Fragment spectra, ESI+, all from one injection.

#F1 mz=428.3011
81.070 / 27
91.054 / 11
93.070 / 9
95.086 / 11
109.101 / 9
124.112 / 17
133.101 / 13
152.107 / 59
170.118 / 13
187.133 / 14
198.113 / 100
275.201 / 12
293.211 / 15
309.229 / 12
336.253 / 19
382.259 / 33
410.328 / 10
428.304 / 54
Mass differences fit C2H6O to 382.259. Formula candidates: C23H42NO6+ 0.75. Under C23H42NO6+: main product ions: 382.259 C21H36NO5+, 336.253 C20H34NO3+, 293.211 C18H29O3+, 198.113 C10H16NO3+, 187.133 C10H19O3+, 170.118 C9H16NO2+, 152.107 C9H14NO+, 133.101 C10H13+, 109.101 C8H13+, 95.086 C7H11+, 93.070 C7H9+, 91.054 C7H7+, 81.070 C6H9+. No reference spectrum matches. Eluted at 587 s.

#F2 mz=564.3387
79.054 / 54 <C6H7+>
81.034 / 48 <C5H5O+>
81.070 / 100 <C6H9+>
91.054 / 55 <C7H7+>
93.070 / 89 <C7H9+>
95.086 / 45 <C7H11+>
105.070 / 58 <C8H9+>
107.086 / 59 <C8H11+>
119.086 / 46 <C9H11+>
127.039 / 49 <C6H7O3+>
131.086 / 44 <C10H11+>
133.101 / 61 <C10H13+>
135.117 / 60 <C10H15+>
159.117 / 46 <C12H15+>
195.138 / 46 <C12H19O2+>
269.175 / 47 <C15H25O4+>
275.200 / 76 <C18H27O2+>
339.181 / 55
Ion formula probably C27H50NO11+. Eluted at 588 s.

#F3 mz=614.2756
76.022 / 43 <C2H6NS+>
81.070 / 18 <C6H9+>
107.049 / 13 <C7H7O+>
111.044 / 17 <C6H7O2+>
116.017 / 18 <C4H6NOS+>
126.037 / 42 <C6H8NS+>
162.022 / 38 <C5H8NO3S+>
177.128 / 12 <C12H17O+>
179.049 / 46
233.059 / 52
289.180 / 43 <C18H25O3+>
308.091 / 24
321.152 / 14 <C18H25O3S+>
346.184 / 17
364.195 / 30 <C20H30NO3S+>
449.211 / 71 <C23H33N2O5S+>
467.222 / 100 <C23H35N2O6S+>
539.244 / 15 <C26H39N2O8S+ (loss of C2H5NO2)>
C28H44N3O10S+; most likely C28H43N3O10S as [M+H]+. No structure assigned. Eluted at 596 s.

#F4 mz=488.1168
70.066 / 5 <C4H8N+>
79.055 / 7 <C6H7+>
81.070 / 9 <C6H9+>
93.070 / 5 <C7H9+>
95.086 / 5 <C7H11+>
105.070 / 5 <C8H9+>
109.101 / 6 <C8H13+>
119.086 / 5 <C9H11+>
121.101 / 6
133.101 / 5 <C10H13+>
136.062 / 9
240.064 / 9 <C12H11NNaO3+>
245.064 / 18 <C8H14NaO7+>
250.144 / 7 <C14H20NO3+>
289.053 / 20 <C9H14NaO9+>
402.116 / 18 <C18H21NNaO8+ (loss of C3H2O3)>
444.127 / 65 <C20H23NNaO9+ (loss of CO2)>
488.117 / 100 <C21H23NNaO11+ precursor>
C21H23NNaO11+; most likely C21H23NO11 as [M+Na]+. No structure assigned. Eluted at 598 s.

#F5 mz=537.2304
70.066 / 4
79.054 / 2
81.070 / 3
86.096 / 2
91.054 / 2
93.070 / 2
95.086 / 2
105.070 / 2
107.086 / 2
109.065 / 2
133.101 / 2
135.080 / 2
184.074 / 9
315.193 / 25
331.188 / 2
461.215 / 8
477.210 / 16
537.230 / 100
Mass differences fit C2H4O2 to 477.210. Small ions: 133.101 C10H13+, 109.065 C7H9O+, 107.086 C8H11+, 105.070 C8H9+, 95.086 C7H11+, 93.070 C7H9+, 91.054 C7H7+, 86.096 C5H12N+, 81.070 C6H9+, 79.054 C6H7+, 70.066 C4H8N+. No formula scored well. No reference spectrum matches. Eluted at 605 s.

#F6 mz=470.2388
70.066 / 9 <C4H8N+>
72.045 / 7 <C3H6NO+>
81.070 / 5 <C6H9+>
84.045 / 3
86.060 / 4
98.060 / 23 <C5H8NO+>
100.039 / 9 <C4H6NO2+>
114.055 / 35 <C5H8NO2+>
116.071 / 6 <C5H10NO2+>
132.066 / 21 <C5H10NO3+>
142.050 / 57 <C6H8NO3+>
160.061 / 100 <C6H10NO4+>
247.133 / 3
447.347 / 3
452.220 / 5
470.239 / 25 <C23H36NO9+ precursor>
Ion formula probably C23H36NO9+. Eluted at 606 s.

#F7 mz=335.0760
81.070 / 8 <C6H9+>
95.086 / 5
97.065 / 6 <C6H9O+>
121.065 / 8 <C8H9O+>
150.055 / 24
166.050 / 7
187.039 / 36 <C11H7O3+>
215.034 / 62 <C12H7O4+>
218.118 / 9
228.102 / 6
243.029 / 8 <C13H7O5+ (loss of C3H8O3)>
246.113 / 9
271.024 / 67
275.055 / 24 <C14H11O6+ (loss of C2H4O2)>
289.179 / 7
303.050 / 85 <C15H11O7+ (loss of CH4O)>
317.113 / 8
335.076 / 100 <C16H15O8+ precursor>
C16H15O8+; most likely C16H14O8 as [M+H]+. No structure assigned. Eluted at 609 s.

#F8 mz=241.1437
71.049 / 39 <C4H7O+>
79.054 / 16 <C6H7+>
81.070 / 31 <C6H9+>
83.086 / 26 <C6H11+>
87.044 / 10 <C4H7O2+>
91.054 / 18 <C7H7+>
93.070 / 25 <C7H9+>
95.086 / 13 <C7H11+>
97.065 / 100 <C6H9O+>
97.101 / 33 <C7H13+>
107.086 / 26 <C8H11+>
109.101 / 18 <C8H13+>
125.096 / 24 <C8H13O+>
135.117 / 12 <C10H15+>
149.133 / 10 <C11H17+ (loss of C2H4O4)>
159.117 / 13 <C12H15+ (loss of CH6O4)>
177.128 / 12 <C12H17O+ (loss of CH2O2 + H2O)>
195.138 / 45 <C12H19O2+ (loss of CH2O2)>
A weak lead: FA 13:3;O2, C13H20O4, [M+H]+. Eluted at 621 s.

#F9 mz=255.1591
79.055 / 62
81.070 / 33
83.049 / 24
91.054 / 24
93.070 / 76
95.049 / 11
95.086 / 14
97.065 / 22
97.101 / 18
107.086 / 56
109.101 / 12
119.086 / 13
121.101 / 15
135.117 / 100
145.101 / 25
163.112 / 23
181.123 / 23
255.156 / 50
Mass differences fit C6H10O4 to 109.101. Formula candidates: C14H23O4+ 0.86. Under C14H23O4+: fragment formulas: 181.123 C11H17O2+, 163.112 C11H15O+, 145.101 C11H13+, 135.117 C10H15+, 119.086 C9H11+, 109.101 C8H13+, 107.086 C8H11+, 97.101 C7H13+, 97.065 C6H9O+, 95.086 C7H11+, 95.049 C6H7O+, 93.070 C7H9+, 91.054 C7H7+, 83.049 C5H7O+, 81.070 C6H9+, 79.055 C6H7+. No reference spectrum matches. Eluted at 628 s.

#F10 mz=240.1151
80.050 / 6 <C5H6N+>
81.070 / 2 <C6H9+>
94.065 / 2 <C6H8N+>
106.065 / 6 <C7H8N+>
108.081 / 10 <C7H10N+>
118.065 / 5 <C8H8N+>
120.081 / 5 <C8H10N+>
122.060 / 13 <C7H8NO+>
134.097 / 4 <C9H12N+>
136.076 / 15 <C8H10NO+>
148.112 / 3 <C10H14N+ (loss of C3H5ClO)>
150.128 / 4 <C10H16N+ (loss of C3H3ClO)>
163.136 / 3 <C11H17N+•>
171.045 / 19 <C8H10ClNO+•>
176.144 / 19 <C12H18N+ (loss of CHClO)>
204.139 / 5 <C13H18NO+ (loss of HCl)>
212.120 / 7 <C12H19ClN+ (loss of CO)>
240.115 / 100 <C13H19ClNO+ precursor>
Ion formula probably C13H19ClNO+. Eluted at 630 s.

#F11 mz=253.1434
79.055 / 15 <C6H7+>
81.070 / 18 <C6H9+>
91.054 / 26 <C7H7+>
93.070 / 19 <C7H9+>
95.086 / 21 <C7H11+>
97.029 / 15 <C5H5O2+>
105.070 / 22 <C8H9+>
107.049 / 38 <C7H7O+>
109.029 / 100 <C6H5O2+>
111.081 / 21 <C7H11O+>
133.101 / 32 <C10H13+>
143.086 / 17 <C11H11+>
161.096 / 54 <C11H13O+ (loss of C3H8O3)>
171.081 / 27 <C12H11O+ (loss of C2H10O3)>
186.991 / 19
189.091 / 61 <C12H13O2+ (loss of C2H8O2)>
205.002 / 18
225.112 / 68 <C12H17O4+ (loss of C2H4)>
C14H21O4+; most likely C14H20O4 as [M+H]+. No structure assigned. Eluted at 630 s.
Structure candidates for C14H20O4 [M+H]+, most likely first: ethyl 7-(3,5-dioxocyclopenten-1-yl)heptanoate, CCOC(=O)CCCCCCC1=CC(=O)CC1=O 8%; CCOC(=O)CCCCCCC1C(=O)C=CC1=O (in silico) 8%; none of these 84%

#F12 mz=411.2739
79.055 / 42 <C6H7+>
81.070 / 71 <C6H9+>
83.086 / 28 <C6H11+>
91.054 / 19 <C7H7+>
93.070 / 34 <C7H9+>
95.086 / 26 <C7H11+>
97.101 / 87 <C7H13+>
105.070 / 17 <C8H9+>
107.086 / 34 <C8H11+>
109.101 / 22 <C8H13+>
119.086 / 18 <C9H11+>
123.081 / 48 <C8H11O+>
125.096 / 93 <C8H13O+>
135.081 / 16 <C9H11O+>
189.112 / 100 <C9H17O4+>
227.128 / 19 <C12H19O4+>
273.185 / 22
291.195 / 48 <C18H27O3+>
Ion formula probably C23H39O6+. Eluted at 631 s.

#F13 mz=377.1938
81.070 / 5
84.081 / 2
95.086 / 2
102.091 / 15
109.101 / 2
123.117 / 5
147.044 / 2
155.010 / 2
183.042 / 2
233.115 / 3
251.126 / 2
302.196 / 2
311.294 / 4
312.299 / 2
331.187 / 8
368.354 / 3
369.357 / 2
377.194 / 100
Mass differences fit CH2O2 to 331.187. Small ions: 123.117 C9H15+, 109.101 C8H13+, 102.091 C5H12NO+, 95.086 C7H11+, 84.081 C5H10N+, 81.070 C6H9+. Often a marker: 84.081 (lysine or pipecolate immonium); isomers are possible. No formula scored well. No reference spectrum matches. Eluted at 632 s.

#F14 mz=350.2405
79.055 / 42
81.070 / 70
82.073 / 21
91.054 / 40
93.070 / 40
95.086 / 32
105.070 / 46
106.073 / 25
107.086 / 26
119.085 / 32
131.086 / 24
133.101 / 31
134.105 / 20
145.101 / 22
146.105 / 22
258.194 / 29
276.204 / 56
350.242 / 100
A weak lead: MG 18:4;O, C21H34O5, [M+H-H2O]+. What was isolated is the M+1 isotope of that ion. Eluted at 634 s.

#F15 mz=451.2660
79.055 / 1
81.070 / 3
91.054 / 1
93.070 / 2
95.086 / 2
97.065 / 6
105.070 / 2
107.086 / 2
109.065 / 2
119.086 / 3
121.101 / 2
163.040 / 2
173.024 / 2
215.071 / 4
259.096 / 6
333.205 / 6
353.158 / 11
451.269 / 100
Small ions: 119.086 C9H11+, 109.065 C7H9O+, 107.086 C8H11+, 105.070 C8H9+, 97.065 C6H9O+, 95.086 C7H11+, 93.070 C7H9+, 91.054 C7H7+, 81.070 C6H9+, 79.055 C6H7+. Formula candidates: C23H40NaO7+ 0.09. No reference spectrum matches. Eluted at 638 s.

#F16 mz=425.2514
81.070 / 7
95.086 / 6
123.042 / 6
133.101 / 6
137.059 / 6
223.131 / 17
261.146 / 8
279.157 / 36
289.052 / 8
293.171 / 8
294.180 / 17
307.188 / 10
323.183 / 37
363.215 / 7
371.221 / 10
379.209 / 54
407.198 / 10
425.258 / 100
Mass differences fit C2H6O to 379.209, 3 H2O to 371.221. Small ions: 133.101 C10H13+, 95.086 C7H11+, 81.070 C6H9+. Formula candidates: C21H38NaO7+ 0.29. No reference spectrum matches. Eluted at 638 s.

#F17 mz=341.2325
79.055 / 15 <C6H7+>
81.070 / 23 <C6H9+>
83.086 / 28 <C6H11+>
93.070 / 12 <C7H9+>
97.101 / 75 <C7H13+>
107.086 / 22 <C8H11+>
111.044 / 8 <C6H7O2+>
119.086 / 8 <C9H11+>
123.081 / 100 <C8H11O+>
125.096 / 71 <C8H13O+>
135.081 / 10 <C9H11O+>
137.096 / 11 <C9H13O+>
153.091 / 9 <C9H13O2+>
171.102 / 10 <C9H15O3+>
189.112 / 69 <C9H17O4+>
273.185 / 13 <C18H25O2+ (loss of CH8O3)>
291.195 / 47 <C18H27O3+ (loss of CH6O2)>
309.206 / 13 <C18H29O4+ (loss of CH4O)>
A weak lead: FA 18:3;O3 methyl ester, C19H32O5, [M+H]+. Eluted at 641 s.

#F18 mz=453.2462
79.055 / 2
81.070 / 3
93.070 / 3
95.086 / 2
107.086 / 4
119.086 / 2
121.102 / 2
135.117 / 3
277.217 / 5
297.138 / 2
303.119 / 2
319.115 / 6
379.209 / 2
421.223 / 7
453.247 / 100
Small ions: 135.117 C10H15+, 119.086 C9H11+, 107.086 C8H11+, 95.086 C7H11+, 93.070 C7H9+, 81.070 C6H9+, 79.055 C6H7+. No formula scored well. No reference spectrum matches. Eluted at 652 s.

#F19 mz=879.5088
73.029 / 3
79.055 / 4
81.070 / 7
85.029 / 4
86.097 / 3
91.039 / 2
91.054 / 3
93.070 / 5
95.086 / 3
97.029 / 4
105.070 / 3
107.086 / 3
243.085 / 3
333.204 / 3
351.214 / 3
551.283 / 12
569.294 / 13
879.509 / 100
Small ions: 107.086 C8H11+, 105.070 C8H9+, 97.029 C5H5O2+, 95.086 C7H11+, 93.070 C7H9+, 91.054 C7H7+, 91.039 C3H7O3+, 86.097 C5H12N+, 85.029 C4H5O2+, 81.070 C6H9+, 79.055 C6H7+, 73.029 C3H5O2+. Often a marker: 91.054 (benzyl or tropylium), 86.097 (leucine or isoleucine immonium); isomers are possible. No formula scored well. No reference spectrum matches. Eluted at 653 s.

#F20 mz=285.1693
79.054 / 40 <C6H7+>
81.034 / 50 <C5H5O+>
81.070 / 61 <C6H9+>
91.054 / 74 <C7H7+>
93.070 / 43 <C7H9+>
99.044 / 39 <C5H7O2+>
105.070 / 50 <C8H9+>
119.086 / 49 <C9H11+>
133.101 / 100 <C10H13+>
147.117 / 57 <C11H15+>
157.101 / 60 <C12H13+>
161.096 / 44
175.112 / 100 <C12H15O+>
193.122 / 64 <C12H17O2+ (loss of C3H8O3)>
203.107 / 80 <C13H15O2+ (loss of C2H10O3)>
221.118 / 61 <C13H17O3+ (loss of C2H8O2)>
249.149 / 77 <C15H21O3+ (loss of 2 H2O)>
285.169 / 46 <C15H25O5+ precursor>
Ion formula probably C15H25O5+. Eluted at 656 s.

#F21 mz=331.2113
81.070 / 16 <C6H9+>
91.054 / 18 <C7H7+>
99.044 / 24 <C5H7O2+>
119.086 / 15 <C9H11+>
133.101 / 33 <C10H13+>
147.117 / 17 <C11H15+>
157.102 / 18 <C12H13+>
175.112 / 40 <C12H15O+>
203.107 / 37
221.118 / 31
229.134 / 17
242.105 / 32
243.113 / 15
249.148 / 37 <C15H21O3+ (loss of C2H10O3)>
257.129 / 100
267.159 / 21 <C15H23O4+ (loss of C2H8O2)>
285.170 / 22 <C15H25O5+ (loss of C2H6O)>
315.050 / 34
C17H31O6+; most likely C17H30O6 as [M+H]+. No structure assigned. Eluted at 657 s.

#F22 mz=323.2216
79.054 / 39 <C6H7+>
81.070 / 100 <C6H9+>
83.086 / 25 <C6H11+>
91.054 / 28 <C7H7+>
93.070 / 39 <C7H9+>
95.049 / 28 <C6H7O+>
95.086 / 34 <C7H11+>
97.101 / 50 <C7H13+>
105.070 / 27 <C8H9+>
107.086 / 38 <C8H11+>
119.086 / 27 <C9H11+>
123.081 / 53 <C8H11O+>
125.096 / 52 <C8H13O+>
145.101 / 23 <C11H13+>
163.112 / 49 <C11H15O+>
193.122 / 23 <C12H17O2+>
273.185 / 37 <C18H25O2+ (loss of CH6O2)>
291.195 / 95 <C18H27O3+ (loss of CH4O)>
A weak lead: FA 18:4;O2 methyl ester, C19H30O4, [M+H]+. Eluted at 661 s.

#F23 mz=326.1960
81.070 / 6 <C6H9+>
100.039 / 7 <C4H6NO2+>
107.049 / 14 <C7H7O+>
108.045 / 15 <C6H6NO+>
122.060 / 10 <C7H8NO+>
136.076 / 7 <C8H10NO+>
147.117 / 5 <C11H15+>
175.112 / 6 <C12H15O+>
185.096 / 6
192.139 / 23 <C12H18NO+>
202.123 / 12
203.107 / 7
220.134 / 100 <C13H18NO2+>
238.144 / 7 <C13H20NO3+ (loss of C4H8O2)>
266.175 / 22 <C15H24NO3+ (loss of C2H4O2)>
284.186 / 8 <C15H26NO4+ (loss of C2H2O)>
308.185 / 5 <C17H26NO4+ (loss of H2O)>
326.196 / 58 <C17H28NO5+ precursor>
C17H28NO5+; most likely C17H27NO5 as [M+H]+. No structure assigned. Eluted at 673 s.

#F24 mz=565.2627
81.070 / 1 <C6H9+>
91.054 / 1
93.070 / 1 <C7H9+>
105.070 / 1 <C8H9+>
107.086 / 1
109.065 / 1 <C7H9O+>
119.086 / 2 <C9H11+>
135.081 / 1 <C9H11O+>
201.037 / 2 <C6H10NaO6+>
341.209 / 2 <C20H30NaO3+>
343.225 / 21 <C20H32NaO3+>
359.219 / 2 <C20H32NaO4+>
445.222 / 2
473.218 / 1
475.227 / 1
505.242 / 11 <C25H38NaO9+ (loss of C2H4O2)>
547.252 / 1
565.263 / 100 <C27H42NaO11+ precursor>
C27H42NaO11+; most likely C27H42O11 as [M+Na]+. No structure assigned. Eluted at 674 s.

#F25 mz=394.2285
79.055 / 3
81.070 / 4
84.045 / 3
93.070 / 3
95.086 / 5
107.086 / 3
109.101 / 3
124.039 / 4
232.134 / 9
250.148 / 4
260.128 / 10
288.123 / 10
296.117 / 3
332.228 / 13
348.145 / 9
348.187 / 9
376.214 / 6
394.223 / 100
Mass differences fit C2H6O to 348.187. Small ions: 124.039 C6H6NO2+, 109.101 C8H13+, 107.086 C8H11+, 95.086 C7H11+, 93.070 C7H9+, 84.045 C4H6NO+, 81.070 C6H9+, 79.055 C6H7+. Often a marker: 84.045 (glutamate or glutamine fragment); isomers are possible. No formula scored well. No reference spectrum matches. Eluted at 679 s.

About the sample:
Organism listed for the study: Solanum lycopersicum
Acquired on: Q Exactive
Preparation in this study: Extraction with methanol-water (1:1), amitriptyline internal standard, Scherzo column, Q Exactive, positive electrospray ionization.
Extract: methanol-water (1:1)
Method: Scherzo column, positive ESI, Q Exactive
Project: Tomato Endophyte Positive Mode
Keywords: Tomato, Endophyte
Repository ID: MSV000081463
